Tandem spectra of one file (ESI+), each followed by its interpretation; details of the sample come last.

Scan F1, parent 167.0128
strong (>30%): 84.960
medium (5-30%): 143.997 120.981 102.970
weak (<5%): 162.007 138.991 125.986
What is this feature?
Reads as inorganic or metal-containing ion. Observed at 32 s.

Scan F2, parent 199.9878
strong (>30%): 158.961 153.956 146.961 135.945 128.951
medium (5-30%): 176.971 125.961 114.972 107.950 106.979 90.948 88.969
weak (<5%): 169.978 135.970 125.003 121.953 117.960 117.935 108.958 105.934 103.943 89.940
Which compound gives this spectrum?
Reads as inorganic or metal-containing ion. Observed at 32 s.

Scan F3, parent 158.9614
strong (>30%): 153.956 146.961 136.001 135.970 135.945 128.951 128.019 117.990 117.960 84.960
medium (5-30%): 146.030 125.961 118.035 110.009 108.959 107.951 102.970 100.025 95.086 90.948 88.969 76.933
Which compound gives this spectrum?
Reads as inorganic or metal-containing ion. Observed at 32 s.

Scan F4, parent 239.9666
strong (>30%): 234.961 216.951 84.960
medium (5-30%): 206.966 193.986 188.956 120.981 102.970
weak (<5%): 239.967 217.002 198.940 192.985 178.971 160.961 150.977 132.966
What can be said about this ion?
Reads as inorganic or metal-containing ion. Observed at 34 s.

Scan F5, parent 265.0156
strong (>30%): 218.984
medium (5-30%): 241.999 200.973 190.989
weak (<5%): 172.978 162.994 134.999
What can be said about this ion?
Reads as metal adduct ion. Observed at 34 s.

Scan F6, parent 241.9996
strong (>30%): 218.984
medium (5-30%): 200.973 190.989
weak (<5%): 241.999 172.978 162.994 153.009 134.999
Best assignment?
Reads as inorganic or metal-containing ion. Observed at 34 s.

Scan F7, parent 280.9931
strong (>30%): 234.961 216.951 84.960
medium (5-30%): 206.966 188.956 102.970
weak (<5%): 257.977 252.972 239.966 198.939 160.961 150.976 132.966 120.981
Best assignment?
Reads as inorganic or metal-containing ion. Observed at 35 s.

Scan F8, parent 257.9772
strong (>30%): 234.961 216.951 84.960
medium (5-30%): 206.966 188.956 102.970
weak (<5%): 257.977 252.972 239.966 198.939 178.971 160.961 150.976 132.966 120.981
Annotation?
Reads as inorganic or metal-containing ion. Observed at 35 s.

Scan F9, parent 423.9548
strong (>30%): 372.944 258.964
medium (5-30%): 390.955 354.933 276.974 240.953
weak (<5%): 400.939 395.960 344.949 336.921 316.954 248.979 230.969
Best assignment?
Reads as inorganic or metal-containing ion. Observed at 35 s.

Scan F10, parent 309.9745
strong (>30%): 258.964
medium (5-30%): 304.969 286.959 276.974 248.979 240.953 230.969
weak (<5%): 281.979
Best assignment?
Reads as inorganic or metal-containing ion. Observed at 35 s.

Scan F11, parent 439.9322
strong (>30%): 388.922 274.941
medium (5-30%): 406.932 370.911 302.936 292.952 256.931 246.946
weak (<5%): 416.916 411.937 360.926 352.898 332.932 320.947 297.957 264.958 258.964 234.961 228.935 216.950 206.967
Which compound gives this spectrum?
Reads as inorganic or metal-containing ion. Observed at 36 s.

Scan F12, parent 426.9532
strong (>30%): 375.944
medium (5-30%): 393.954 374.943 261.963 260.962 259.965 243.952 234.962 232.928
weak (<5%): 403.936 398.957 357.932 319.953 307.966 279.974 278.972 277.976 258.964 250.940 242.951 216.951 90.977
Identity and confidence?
Reads as inorganic or metal-containing ion. Observed at 36 s.

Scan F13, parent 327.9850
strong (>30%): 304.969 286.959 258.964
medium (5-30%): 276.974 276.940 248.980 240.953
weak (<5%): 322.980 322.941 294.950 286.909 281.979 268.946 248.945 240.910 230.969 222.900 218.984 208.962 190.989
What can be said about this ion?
Reads as inorganic or metal-containing ion. Observed at 36 s.

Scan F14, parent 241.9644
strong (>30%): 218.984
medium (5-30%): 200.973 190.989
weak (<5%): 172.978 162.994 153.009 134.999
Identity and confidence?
Reads as inorganic or metal-containing ion. Observed at 37 s.

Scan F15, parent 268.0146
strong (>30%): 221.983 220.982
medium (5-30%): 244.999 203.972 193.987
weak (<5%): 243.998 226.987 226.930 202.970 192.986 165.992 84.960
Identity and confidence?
Reads as inorganic or metal-containing ion. Observed at 37 s.

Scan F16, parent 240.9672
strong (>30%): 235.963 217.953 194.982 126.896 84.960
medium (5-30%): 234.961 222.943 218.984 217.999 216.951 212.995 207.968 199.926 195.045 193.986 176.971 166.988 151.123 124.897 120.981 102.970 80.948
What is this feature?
Reads as inorganic or metal-containing ion. Observed at 37 s.

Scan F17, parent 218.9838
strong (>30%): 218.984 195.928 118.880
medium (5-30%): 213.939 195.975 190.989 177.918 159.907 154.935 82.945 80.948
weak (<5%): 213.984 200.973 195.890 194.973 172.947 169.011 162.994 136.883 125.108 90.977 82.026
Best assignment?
Reads as inorganic or metal-containing ion. Observed at 38 s.

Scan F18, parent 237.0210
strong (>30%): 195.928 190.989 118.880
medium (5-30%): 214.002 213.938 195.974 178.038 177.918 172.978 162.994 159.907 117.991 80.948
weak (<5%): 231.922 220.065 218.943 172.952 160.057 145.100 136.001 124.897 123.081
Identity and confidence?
Reads as inorganic or metal-containing ion. Observed at 38 s.

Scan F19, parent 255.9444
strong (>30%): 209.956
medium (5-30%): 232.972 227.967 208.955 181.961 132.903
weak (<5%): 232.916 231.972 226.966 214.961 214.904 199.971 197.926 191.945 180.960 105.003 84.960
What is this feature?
Reads as inorganic or metal-containing ion. Observed at 39 s.

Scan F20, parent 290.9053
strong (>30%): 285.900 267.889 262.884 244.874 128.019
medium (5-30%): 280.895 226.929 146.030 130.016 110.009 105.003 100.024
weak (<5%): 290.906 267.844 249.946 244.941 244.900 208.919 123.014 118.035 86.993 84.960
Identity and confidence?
Reads as inorganic or metal-containing ion. Observed at 40 s.

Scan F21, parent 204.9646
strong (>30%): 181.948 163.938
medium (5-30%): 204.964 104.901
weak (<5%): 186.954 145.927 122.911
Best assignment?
Reads as inorganic or metal-containing ion. Observed at 41 s.

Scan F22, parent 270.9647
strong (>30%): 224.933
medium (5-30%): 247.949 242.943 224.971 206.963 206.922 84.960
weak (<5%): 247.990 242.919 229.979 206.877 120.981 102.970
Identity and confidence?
Reads as inorganic or metal-containing ion. Observed at 41 s.

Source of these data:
Source given for the study: environmental samples
Acquired on: Q Exactive
Study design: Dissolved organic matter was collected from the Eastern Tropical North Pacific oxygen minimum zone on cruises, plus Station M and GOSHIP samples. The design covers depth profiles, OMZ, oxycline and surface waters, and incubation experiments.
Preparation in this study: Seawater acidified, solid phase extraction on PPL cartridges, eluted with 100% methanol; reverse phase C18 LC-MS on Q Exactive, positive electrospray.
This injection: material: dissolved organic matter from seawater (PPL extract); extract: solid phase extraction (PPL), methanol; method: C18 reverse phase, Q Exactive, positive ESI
Data set: Lab ETNP 2017 and 2018
Keywords: DOM, marine metabolomes
Accession: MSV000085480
